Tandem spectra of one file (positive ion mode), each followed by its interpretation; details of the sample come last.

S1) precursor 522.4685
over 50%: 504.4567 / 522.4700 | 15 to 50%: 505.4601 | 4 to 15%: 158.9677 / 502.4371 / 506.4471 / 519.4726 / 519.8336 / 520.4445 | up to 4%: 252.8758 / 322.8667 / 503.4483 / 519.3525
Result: Neutral losses: H2O to 504.4567. Ranked ion formulas (unconfirmed): C36H60NO+ (63% of fragment height). The first would be C36H59NO as [M+H]+. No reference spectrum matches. Elutes at 726 s.

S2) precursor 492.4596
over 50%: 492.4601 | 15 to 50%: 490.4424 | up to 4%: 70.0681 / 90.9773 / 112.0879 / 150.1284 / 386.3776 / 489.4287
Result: Small ions: 150.1284 C10H16N+. Ranked ion formulas (unconfirmed): C35H58N+ (65% of fragment height). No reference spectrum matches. Elutes at 695 s.

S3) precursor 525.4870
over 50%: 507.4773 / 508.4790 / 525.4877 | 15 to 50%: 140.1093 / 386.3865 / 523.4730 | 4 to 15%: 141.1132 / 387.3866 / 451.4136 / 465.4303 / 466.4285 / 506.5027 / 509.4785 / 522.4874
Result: Neutral losses: H2O to 507.4773. Ranked ion formulas (unconfirmed): C33H65O4+ (48% of fragment height). The first would be C33H64O4 as [M+H]+. Under C33H65O4+: fragments: 507.4773 C33H63O3+, 465.4303 C30H57O3+, 451.4136 C29H55O3+. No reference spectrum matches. Elutes at 626 s.

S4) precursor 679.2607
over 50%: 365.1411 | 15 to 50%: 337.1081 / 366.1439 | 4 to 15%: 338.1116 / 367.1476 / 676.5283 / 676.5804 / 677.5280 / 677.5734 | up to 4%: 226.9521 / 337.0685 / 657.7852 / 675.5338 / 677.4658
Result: Ranked ion formulas (unconfirmed): C33H43O15+ (58% of fragment height). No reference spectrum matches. Elutes at 671 s.

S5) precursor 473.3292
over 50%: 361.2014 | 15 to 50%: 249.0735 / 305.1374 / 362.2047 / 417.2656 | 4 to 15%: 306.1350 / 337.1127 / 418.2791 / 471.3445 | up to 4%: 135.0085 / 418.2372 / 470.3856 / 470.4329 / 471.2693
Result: Neutral losses: C4H8 to 417.2656. No formula scored well. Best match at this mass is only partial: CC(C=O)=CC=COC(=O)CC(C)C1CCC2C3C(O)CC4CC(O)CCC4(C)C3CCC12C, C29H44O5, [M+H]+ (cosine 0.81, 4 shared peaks). Elutes at 556 s.

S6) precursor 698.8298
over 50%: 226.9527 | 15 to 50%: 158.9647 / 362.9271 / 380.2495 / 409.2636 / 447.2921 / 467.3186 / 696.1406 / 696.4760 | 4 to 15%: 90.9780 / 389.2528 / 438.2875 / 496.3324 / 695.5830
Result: Likely inorganic or metal-containing ion. This scan alone may not settle the call. (p = 0.58). Elutes at 713 s.

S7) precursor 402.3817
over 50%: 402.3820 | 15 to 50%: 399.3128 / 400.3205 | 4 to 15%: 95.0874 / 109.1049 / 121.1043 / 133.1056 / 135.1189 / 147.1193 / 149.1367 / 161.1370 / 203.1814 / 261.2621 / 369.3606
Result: No formula scored well. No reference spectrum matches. Elutes at 619 s.

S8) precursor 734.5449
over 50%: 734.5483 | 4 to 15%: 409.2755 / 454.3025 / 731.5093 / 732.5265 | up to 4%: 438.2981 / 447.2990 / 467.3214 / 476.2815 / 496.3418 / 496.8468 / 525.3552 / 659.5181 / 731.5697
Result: Neutral losses: C2H5NO2 to 659.5181. No formula scored well. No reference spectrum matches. Elutes at 604 s.

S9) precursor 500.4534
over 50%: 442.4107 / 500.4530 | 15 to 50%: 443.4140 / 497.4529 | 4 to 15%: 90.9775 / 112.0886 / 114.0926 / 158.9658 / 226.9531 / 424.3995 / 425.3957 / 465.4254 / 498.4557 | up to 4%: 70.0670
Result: Ranked ion formulas (unconfirmed): C32H58N3O+ (54% of fragment height). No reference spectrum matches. Elutes at 667 s.

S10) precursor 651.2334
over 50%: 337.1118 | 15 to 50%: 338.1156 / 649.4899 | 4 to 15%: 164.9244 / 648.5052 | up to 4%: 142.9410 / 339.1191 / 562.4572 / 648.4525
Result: No formula scored well. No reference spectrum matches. Elutes at 597 s.

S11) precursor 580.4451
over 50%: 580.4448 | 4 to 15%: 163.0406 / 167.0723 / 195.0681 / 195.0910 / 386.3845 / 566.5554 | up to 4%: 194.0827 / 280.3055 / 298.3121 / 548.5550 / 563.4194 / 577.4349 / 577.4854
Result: Neutral losses: NH3 to 563.4194. No formula scored well. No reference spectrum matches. Elutes at 650 s.

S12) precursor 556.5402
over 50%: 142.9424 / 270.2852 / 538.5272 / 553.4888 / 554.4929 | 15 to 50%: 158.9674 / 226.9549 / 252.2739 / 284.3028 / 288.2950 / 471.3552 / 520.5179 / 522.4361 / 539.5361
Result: Neutral losses: H2O to 538.5272, 2 H2O to 520.5179. No formula scored well. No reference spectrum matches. Elutes at 620 s.

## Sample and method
Source: Homo sapiens
Acquired on: impact
Study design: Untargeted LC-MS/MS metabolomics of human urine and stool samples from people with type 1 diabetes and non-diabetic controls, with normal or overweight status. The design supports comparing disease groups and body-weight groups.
Material: Urine
Method: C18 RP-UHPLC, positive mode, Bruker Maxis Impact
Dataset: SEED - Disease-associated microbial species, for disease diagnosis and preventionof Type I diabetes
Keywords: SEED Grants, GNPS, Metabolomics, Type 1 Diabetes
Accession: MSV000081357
